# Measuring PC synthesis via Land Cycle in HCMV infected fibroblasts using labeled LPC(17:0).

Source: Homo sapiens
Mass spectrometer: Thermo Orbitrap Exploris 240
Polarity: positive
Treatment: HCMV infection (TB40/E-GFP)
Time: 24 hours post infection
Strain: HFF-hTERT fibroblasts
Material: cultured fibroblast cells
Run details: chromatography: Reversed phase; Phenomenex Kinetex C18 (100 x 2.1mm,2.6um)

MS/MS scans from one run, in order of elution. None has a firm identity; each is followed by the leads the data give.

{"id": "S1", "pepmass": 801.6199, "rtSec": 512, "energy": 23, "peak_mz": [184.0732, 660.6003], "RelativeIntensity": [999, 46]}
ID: Tentative composition C45H87NO8P+. The spectrum may be mixed.

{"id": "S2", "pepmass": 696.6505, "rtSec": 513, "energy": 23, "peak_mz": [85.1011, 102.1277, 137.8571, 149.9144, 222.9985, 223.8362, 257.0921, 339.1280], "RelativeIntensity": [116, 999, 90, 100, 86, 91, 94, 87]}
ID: Tentative composition C43H86NO5+. Confidence 0.84.
Peak formulas, by exact mass: 85.1011: C6H13+

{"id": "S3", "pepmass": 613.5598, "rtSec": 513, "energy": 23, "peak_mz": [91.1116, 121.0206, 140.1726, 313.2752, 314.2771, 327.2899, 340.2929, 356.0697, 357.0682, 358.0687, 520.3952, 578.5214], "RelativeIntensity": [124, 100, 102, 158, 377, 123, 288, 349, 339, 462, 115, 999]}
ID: Composition C37H74NO5+; not identified further. The selected precursor is its M+1 isotope peak.
